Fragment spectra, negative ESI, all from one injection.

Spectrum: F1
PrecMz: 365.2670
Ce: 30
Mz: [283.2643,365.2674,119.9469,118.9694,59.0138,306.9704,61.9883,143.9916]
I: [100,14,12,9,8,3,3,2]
annotation: ["C18H35O2- loss of C2H3NaO2","C20H38NaO4- (precursor)",null,null,"C2H3O2-",null,null,null]
Tentative composition C20H38NaO4-. Another ion of the same compound would help confirm this. Elutes at 1480 s.

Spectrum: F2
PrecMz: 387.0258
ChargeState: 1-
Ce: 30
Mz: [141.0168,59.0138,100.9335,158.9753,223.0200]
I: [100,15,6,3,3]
Reads as salt cluster ion (C10H15O10Na4-). Elutes at 1480 s.

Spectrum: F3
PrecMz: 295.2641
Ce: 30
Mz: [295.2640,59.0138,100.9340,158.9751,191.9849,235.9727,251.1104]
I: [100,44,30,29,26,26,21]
Tentative composition C19H35O2-. This scan alone may not settle the call. The spectrum may be mixed. Elutes at 1481 s.

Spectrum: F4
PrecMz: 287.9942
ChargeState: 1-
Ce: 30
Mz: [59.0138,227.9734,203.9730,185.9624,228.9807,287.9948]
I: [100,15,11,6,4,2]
Neutral losses: C2H4O2 to 227.9734. Formula candidates: C8H8N3O5P2- 0.66; C6H11NO8PS- 0.12. Top candidate: [M-H]- of C8H9N3O5P2. Under C8H8N3O5P2-: peaks explained: 227.9734 C6H4N3O3P2-, 203.9730 C4H4N3O3P2-, 59.0138 C2H3O2-. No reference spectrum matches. Elutes at 1483 s.

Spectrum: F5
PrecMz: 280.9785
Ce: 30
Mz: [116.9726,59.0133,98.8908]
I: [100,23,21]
Reads as salt cluster ion (C6H9O6ClNa3-). This scan alone may not settle the call. The spectrum may be mixed. Elutes at 1483 s.

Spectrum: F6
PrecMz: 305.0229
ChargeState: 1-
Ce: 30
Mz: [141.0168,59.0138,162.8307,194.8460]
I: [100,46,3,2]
Reads as salt cluster ion (C8H12O8Na3-). This scan alone may not settle the call. Elutes at 1480 s.

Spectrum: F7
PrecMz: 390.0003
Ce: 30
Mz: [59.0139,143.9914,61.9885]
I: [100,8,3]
Reads as salt cluster ion (C8H12NO11Na4-). The spectrum may be mixed. Elutes at 1482 s.

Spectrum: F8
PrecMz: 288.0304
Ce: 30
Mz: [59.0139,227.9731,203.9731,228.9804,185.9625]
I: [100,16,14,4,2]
Formula candidates: C7H15NO7PS- 0.09. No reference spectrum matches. The spectrum may be mixed. Elutes at 1480 s.

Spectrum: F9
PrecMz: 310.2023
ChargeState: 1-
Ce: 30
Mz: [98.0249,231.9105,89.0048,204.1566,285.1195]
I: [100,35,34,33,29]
Ion formula C17H28NO4-; adduct and structure open. This scan alone may not settle the call. Much of the strong signal is not assigned to this ion. Elutes at 1483 s.

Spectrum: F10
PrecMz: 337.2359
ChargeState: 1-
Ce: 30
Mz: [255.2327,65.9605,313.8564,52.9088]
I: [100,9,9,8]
annotation: ["C16H31O2- loss of C2H3NaO2",null,null,null]
Tentative composition C18H34NaO4-. Another ion of the same compound would help confirm this. Elutes at 1483 s.

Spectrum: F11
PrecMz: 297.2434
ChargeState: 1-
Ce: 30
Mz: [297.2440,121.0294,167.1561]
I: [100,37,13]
Ion formula C18H33O3-; adduct and structure open. This scan alone may not settle the call. The spectrum may be mixed. Elutes at 1483 s.

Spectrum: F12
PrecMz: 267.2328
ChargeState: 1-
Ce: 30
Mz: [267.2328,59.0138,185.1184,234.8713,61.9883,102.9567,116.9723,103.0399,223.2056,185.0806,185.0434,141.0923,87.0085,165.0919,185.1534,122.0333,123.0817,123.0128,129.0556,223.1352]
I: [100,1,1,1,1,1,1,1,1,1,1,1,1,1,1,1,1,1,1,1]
Tentative composition C17H31O2-. Elutes at 1481 s.

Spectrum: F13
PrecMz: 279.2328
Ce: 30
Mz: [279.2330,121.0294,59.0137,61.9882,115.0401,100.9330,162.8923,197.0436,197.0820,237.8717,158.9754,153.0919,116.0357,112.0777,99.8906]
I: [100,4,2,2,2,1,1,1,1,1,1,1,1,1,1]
Ion formula C18H31O2-; adduct and structure open. Elutes at 1482 s.

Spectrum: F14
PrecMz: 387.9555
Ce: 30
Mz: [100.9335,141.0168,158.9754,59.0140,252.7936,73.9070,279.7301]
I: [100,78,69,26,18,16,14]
Likely inorganic or metal-containing ion. This scan alone may not settle the call. The spectrum may be mixed. Elutes at 1482 s.

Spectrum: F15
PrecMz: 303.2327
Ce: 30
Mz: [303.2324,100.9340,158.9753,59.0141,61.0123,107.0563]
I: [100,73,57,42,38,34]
Ion formula C20H31O2-; adduct and structure open. This scan alone may not settle the call. Much of the strong signal is not assigned to this ion. The spectrum may be mixed. Elutes at 1482 s.

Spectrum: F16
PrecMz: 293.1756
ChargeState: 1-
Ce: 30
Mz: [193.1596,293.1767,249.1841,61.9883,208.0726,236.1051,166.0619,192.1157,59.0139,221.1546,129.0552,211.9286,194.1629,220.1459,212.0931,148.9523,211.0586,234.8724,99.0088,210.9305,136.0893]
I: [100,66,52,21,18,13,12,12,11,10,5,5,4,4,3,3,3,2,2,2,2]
annotation: ["C13H21O- loss of C4H4O3","C17H25O4- (precursor)",null,null,null,"C13H16O4-•",null,"C12H16O2-•","C2H3O2-","C14H21O2- loss of C3H4O2","C6H9O3- loss of C11H16O",null,null,null,null,null,null,null,null,null,null]
Ion formula C17H25O4-; adduct and structure open. This scan alone may not settle the call. Elutes at 1482 s.

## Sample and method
MS platform: Thermo Orbitrap ID-X Tribrid
Preparation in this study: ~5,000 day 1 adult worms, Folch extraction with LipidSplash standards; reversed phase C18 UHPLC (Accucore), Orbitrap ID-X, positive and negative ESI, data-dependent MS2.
Method: negative mode lipidomics, C18
Run type: pooled QC
Sample: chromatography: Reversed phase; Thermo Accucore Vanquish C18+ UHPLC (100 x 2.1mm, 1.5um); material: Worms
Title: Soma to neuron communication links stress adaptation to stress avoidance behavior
